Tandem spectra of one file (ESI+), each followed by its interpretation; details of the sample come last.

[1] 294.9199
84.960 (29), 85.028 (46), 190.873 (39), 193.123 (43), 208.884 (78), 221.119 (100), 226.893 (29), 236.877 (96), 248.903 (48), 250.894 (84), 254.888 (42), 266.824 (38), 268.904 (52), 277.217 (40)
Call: Reads as inorganic or metal-containing ion. This scan alone may not settle the call. The spectrum may be mixed. RT 12.9 min. CE 32.

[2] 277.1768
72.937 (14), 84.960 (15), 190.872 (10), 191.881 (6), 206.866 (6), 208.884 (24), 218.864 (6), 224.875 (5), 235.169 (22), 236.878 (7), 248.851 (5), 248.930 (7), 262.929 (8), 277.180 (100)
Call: Reads as inorganic or metal-containing ion. The spectrum may be mixed. RT 12.9 min. CE 32.

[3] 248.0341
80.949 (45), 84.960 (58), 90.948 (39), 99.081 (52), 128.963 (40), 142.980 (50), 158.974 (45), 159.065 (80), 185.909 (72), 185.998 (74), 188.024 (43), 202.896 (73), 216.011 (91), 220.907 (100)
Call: Reads as inorganic or metal-containing ion. RT 12.8 min. CE 32.

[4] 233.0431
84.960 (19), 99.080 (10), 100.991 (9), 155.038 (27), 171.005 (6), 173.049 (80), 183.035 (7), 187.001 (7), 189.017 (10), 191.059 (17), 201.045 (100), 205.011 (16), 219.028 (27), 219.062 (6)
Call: No formula scored well. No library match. The spectrum may be mixed. RT 12.8 min. CE 32.

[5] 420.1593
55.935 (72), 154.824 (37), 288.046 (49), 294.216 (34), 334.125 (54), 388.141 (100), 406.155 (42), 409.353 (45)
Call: Reads as iron adduct ion (FeC18H35NO4Cl+). This scan alone may not settle the call. RT 12.9 min. CE 32.

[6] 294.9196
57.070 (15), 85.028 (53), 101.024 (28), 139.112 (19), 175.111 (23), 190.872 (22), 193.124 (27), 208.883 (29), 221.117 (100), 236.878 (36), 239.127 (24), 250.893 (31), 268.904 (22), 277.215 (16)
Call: Reads as inorganic or metal-containing ion. This scan alone may not settle the call. The spectrum may be mixed. RT 12.8 min. CE 32.

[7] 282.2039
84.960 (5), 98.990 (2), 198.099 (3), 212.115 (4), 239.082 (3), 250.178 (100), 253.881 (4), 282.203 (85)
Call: Precursor loses CH4O to 250.178. Likely N,N-bis(2-hydroxyethyl)decanamide, CCCCCCCCCC(=O)N(CCO)CCO (C14H29NO3, [M+Na]+). Class: Fatty Acyls. This ion alone may not settle the call. RT 12.9 min. CE 32.

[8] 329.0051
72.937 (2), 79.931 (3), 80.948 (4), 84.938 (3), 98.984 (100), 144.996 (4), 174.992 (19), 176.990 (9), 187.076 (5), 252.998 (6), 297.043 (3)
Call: Reads as inorganic or metal-containing ion. RT 12.9 min. CE 32.

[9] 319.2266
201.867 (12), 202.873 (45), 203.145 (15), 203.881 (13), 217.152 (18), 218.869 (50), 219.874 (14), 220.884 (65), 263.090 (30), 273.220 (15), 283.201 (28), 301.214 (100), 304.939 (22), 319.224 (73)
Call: No formula scored well. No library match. The spectrum may be mixed. RT 12.9 min. CE 32.

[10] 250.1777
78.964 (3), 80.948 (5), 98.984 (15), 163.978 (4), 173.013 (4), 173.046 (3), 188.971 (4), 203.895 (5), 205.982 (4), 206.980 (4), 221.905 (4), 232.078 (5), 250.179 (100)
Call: Composition C13H25NNaO2+; not identified further. This ion alone may not settle the call. RT 12.8 min. CE 32.

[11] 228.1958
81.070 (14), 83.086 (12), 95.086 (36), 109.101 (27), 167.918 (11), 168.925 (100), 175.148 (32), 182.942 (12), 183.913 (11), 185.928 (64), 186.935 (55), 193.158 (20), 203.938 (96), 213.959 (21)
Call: Tentative composition C13H26NO2+. The call may need more than this one scan. Some main peaks are unassigned, so the spectrum may be mixed. The spectrum may be mixed. RT 12.8 min. CE 32.

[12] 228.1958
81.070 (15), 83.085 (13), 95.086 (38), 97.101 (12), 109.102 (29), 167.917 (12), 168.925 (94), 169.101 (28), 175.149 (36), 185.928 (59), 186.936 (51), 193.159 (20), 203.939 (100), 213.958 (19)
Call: Tentative composition C13H26NO2+. The call may need more than this one scan. Some main peaks are unassigned, so the spectrum may be mixed. The spectrum may be mixed. RT 12.9 min. CE 32.

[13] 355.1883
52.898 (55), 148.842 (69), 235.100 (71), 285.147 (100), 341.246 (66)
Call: Tentative composition C20H28NaO4+. RT 12.9 min. CE 32.

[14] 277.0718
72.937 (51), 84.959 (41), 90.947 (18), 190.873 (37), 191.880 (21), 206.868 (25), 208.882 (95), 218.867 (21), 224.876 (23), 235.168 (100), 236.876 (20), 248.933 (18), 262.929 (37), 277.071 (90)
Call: Reads as inorganic or metal-containing ion. The spectrum may be mixed. RT 12.9 min. CE 32.

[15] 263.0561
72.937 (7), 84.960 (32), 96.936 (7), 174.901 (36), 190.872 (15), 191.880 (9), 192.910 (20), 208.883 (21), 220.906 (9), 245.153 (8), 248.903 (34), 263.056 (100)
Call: Reads as inorganic or metal-containing ion. RT 12.9 min. CE 32.

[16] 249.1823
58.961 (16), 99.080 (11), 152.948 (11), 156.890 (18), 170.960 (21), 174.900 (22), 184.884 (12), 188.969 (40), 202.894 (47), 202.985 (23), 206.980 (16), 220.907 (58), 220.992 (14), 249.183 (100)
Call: Reads as inorganic or metal-containing ion. The spectrum may be mixed. RT 12.9 min. CE 32.

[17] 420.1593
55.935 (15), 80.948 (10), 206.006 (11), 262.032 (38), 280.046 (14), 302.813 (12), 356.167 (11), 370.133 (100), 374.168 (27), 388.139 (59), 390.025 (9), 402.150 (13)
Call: Reads as iron adduct ion (FeC18H35NO4Cl+). RT 12.9 min. CE 32.

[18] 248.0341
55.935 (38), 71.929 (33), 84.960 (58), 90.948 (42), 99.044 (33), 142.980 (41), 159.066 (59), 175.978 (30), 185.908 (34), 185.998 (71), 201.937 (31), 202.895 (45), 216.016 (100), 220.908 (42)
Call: Reads as inorganic or metal-containing ion. RT 12.9 min. CE 32.

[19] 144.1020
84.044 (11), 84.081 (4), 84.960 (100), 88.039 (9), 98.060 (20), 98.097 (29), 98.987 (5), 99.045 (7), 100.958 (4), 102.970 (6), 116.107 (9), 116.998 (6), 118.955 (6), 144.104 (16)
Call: Precursor loses CH2O2 to 98.097, C2H6O to 98.060. Fragment formulas: 98.097 C6H12N+, 98.060 C5H8NO+, 88.039 C3H6NO2+, 84.044 C4H6NO+. Composition C7H14NO2+; not identified further. RT 12.9 min. CE 32.

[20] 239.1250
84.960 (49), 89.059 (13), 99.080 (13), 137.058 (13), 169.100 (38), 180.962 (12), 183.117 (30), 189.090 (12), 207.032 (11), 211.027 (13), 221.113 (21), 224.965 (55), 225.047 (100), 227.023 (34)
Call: Reads as metal adduct ion. The spectrum may be mixed. RT 12.8 min. CE 32.

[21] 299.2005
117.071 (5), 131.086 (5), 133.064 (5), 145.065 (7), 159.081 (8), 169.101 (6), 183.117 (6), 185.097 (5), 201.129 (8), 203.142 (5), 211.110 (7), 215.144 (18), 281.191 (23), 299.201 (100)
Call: Precursor loses H2O to 281.191. Fragment formulas: 281.191 C20H25O+, 159.081 C11H11O+. Tentatively 15-deoxy-PGJ2, CCCCCC=CC=C1C(=O)C=CC1CC=CCCCC(=O)O or a related isomer (C20H28O3, [M+H-H2O]+). RT 12.9 min. CE 32.
Ranked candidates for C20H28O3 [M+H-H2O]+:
15-deoxy-PGJ2, CCCCCC=CC=C1C(=O)C=CC1CC=CCCCC(=O)O (48%)
15-deoxy-Delta(12,14)-prostaglandin A2, CCCCCC=CC=C1C=CC(=O)C1CC=CCCCC(=O)O (16%)
not listed (36%)

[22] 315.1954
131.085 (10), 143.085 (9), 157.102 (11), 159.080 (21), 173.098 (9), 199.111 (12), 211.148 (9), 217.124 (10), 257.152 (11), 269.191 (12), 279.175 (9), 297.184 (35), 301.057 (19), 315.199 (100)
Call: Precursor loses H2O to 297.184, 2 H2O to 279.175, CH2O2 to 269.191. By mass alone: 157.102 C12H13+, 143.085 C11H11+, 131.085 C10H11+. No formula scored well. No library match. RT 12.8 min. CE 32.

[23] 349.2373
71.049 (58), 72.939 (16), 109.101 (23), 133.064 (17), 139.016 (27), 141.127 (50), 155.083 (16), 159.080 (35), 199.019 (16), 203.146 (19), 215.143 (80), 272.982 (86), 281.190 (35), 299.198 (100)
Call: Tentative composition C21H33O4+. The spectrum may be mixed. RT 12.9 min. CE 32.

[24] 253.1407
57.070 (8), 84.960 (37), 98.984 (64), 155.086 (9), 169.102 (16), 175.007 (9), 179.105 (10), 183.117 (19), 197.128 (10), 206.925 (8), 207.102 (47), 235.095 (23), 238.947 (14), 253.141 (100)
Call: By mass alone: 57.070 C4H9+. No formula scored well. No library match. The spectrum may be mixed. RT 12.8 min. CE 32.

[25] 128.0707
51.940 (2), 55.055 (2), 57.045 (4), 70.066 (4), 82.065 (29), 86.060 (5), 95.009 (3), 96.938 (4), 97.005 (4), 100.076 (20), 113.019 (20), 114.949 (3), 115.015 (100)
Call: Precursor loses CO to 100.076, CH2O2 to 82.065. Composition C6H10NO2+; not identified further. This scan alone may not settle the call. Some main peaks are unassigned, so the spectrum may be mixed. RT 12.9 min. CE 32.

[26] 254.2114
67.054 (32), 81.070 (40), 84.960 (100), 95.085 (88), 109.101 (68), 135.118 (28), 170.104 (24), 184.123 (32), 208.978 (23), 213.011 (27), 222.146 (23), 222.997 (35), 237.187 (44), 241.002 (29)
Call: By mass alone: 109.101 C8H13+, 95.085 C7H11+, 81.070 C6H9+, 67.054 C5H7+. No formula scored well. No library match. RT 12.9 min. CE 32.

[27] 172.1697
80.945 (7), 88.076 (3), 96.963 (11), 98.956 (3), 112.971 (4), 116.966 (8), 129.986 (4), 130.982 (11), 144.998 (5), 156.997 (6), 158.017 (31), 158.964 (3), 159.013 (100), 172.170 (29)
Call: Composition C10H22NO+; not identified further. This scan alone may not settle the call. Some main peaks are unassigned, so the spectrum may be mixed. The spectrum may be mixed. RT 12.9 min. CE 32.

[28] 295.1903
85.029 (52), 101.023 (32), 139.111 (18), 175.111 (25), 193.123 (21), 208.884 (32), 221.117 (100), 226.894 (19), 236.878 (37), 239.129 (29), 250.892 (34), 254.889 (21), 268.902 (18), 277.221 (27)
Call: Ion C17H27O4+, likely [M+H]+ of C17H26O4; structure open. The spectrum may be mixed. RT 12.8 min. CE 32.

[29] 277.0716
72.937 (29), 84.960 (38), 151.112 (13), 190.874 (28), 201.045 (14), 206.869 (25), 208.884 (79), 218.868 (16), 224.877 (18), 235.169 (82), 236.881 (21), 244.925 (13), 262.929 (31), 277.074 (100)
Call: Reads as inorganic or metal-containing ion. The spectrum may be mixed. RT 12.8 min. CE 32.

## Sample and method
Organism: Homo sapiens
Instrument: Thermo Q Exactive HF-X Orbitrap
Preparation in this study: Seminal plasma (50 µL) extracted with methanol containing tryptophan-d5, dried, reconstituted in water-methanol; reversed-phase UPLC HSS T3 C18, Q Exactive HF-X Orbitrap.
Birth outcome: Not-live birth
Clinical group: normal semen quality
Material: seminal plasma
Sample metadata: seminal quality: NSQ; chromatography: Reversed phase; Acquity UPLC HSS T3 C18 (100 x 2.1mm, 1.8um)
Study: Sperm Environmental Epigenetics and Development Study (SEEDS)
